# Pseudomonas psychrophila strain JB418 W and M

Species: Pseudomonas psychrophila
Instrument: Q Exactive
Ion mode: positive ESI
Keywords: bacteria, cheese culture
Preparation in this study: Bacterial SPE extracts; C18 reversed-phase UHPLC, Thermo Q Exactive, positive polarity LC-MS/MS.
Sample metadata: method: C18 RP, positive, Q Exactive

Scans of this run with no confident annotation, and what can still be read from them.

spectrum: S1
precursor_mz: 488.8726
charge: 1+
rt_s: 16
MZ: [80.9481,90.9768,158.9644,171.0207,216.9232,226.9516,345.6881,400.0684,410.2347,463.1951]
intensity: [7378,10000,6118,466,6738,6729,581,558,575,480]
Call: Reads as inorganic or metal-containing ion.

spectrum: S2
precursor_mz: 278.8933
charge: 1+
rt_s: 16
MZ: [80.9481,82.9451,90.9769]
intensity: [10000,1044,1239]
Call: Reads as inorganic or metal-containing ion.

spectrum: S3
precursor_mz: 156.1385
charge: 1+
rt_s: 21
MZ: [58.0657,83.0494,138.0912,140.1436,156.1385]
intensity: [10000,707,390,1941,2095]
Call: [M+H]+ of C9H17NO, probably Triacetonamine, CC1(C)CC(=O)CC(C)(C)N1.
Assigned peaks: m/z 58.0657 C3H8N+ (C6H10O lost); m/z 83.0494 C5H7O+ (C4H11N lost); m/z 156.1385 C9H18NO+ (precursor)
Possible structures for C9H17NO [M+H]+ (probability): Triacetonamine, CC1(C)CC(=O)CC(C)(C)N1 0.83; none of these 0.17

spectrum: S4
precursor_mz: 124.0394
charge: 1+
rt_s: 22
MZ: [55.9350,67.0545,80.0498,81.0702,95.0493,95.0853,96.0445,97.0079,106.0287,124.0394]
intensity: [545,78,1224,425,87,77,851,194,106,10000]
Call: Ion formula probably C6H6NO2+. Another ion of the same compound would help confirm this.
Assigned peaks: m/z 80.0498 C5H6N+ (CO2 lost); m/z 96.0445 C5H6NO+ (CO lost); m/z 106.0287 C6H4NO+ (H2O lost); m/z 124.0394 C6H6NO2+ (precursor)

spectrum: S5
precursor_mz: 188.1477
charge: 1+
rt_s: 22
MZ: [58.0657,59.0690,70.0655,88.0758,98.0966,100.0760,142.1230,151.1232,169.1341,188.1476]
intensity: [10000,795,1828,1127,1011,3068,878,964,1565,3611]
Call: Ion formula C9H19N2O2+; adduct and structure open. What was isolated is the M+1 isotope of that ion.

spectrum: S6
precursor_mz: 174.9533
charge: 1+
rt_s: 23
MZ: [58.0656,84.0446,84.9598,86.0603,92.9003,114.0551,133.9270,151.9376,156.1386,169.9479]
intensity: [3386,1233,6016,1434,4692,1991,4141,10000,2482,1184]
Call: No annotation.

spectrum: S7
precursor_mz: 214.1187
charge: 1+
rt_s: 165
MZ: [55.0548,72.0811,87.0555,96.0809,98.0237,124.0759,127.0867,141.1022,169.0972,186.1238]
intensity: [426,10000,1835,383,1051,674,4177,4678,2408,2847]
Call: Ion formula C9H16N3O3+; adduct and structure open. Class: Carboxylic acids and derivatives.
Assigned peaks: m/z 55.0548 C4H7+; m/z 72.0811 C4H10N+; m/z 87.0555 C3H7N2O+; m/z 98.0237 C4H4NO2+; m/z 124.0759 C7H10NO+ (C2H6N2O2 lost); m/z 127.0867 C6H11N2O+ (C3H5NO2 lost); m/z 141.1022 C7H13N2O+ (C2H3NO2 lost); m/z 169.0972 C8H13N2O2+ (CH3NO lost); m/z 186.1238 C8H16N3O2+ (CO lost)
Possible structures (probability): Asn-Val, CC(C)C(NC(=O)C(N)CC(N)=O)C(=O)O as [M+H-H2O]+ 0.22; 2-[(2S,5S)-3,6-dioxo-5-propan-2-ylpiperazin-2-yl]acetamide, CC(C)C1NC(=O)C(CC(N)=O)NC1=O as [M+H]+ (in silico) 0.13; none of these 0.65

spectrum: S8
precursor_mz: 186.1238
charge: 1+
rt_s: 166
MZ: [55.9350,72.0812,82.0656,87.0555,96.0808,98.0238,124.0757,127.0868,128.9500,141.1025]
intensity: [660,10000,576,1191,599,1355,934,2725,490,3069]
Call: Ion formula probably C8H16N3O2+. May be an in-source fragment.
Assigned peaks: m/z 72.0812 C4H10N+; m/z 82.0656 C5H8N+; m/z 87.0555 C3H7N2O+ (C5H9NO lost); m/z 96.0808 C6H10N+ (C2H6N2O2 lost); m/z 98.0238 C4H4NO2+ (C4H12N2 lost); m/z 124.0757 C7H10NO+ (CH6N2O lost); m/z 127.0868 C6H11N2O+ (C2H5NO lost); m/z 141.1025 C7H13N2O+ (CH3NO lost)

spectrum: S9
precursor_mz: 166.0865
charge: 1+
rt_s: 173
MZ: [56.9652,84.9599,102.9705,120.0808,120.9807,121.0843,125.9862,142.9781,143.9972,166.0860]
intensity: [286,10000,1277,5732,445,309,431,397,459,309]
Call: Ion formula C9H12NO2+; adduct and structure open. This scan alone may not settle the call. Some main peaks are unassigned, so the spectrum may be mixed.

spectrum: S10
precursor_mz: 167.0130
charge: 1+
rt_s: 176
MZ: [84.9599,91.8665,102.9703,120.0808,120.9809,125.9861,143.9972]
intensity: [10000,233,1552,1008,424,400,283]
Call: Likely calcium adduct ion: CaC5H7N2O2+.

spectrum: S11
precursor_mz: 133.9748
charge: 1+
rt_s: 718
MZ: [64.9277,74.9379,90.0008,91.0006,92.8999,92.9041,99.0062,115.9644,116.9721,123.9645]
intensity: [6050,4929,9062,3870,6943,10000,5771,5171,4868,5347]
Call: Reads as inorganic or metal-containing ion.

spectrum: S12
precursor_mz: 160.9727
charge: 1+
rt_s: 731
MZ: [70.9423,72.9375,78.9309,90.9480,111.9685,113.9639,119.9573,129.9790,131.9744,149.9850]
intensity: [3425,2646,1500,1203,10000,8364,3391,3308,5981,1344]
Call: Reads as inorganic or metal-containing ion.
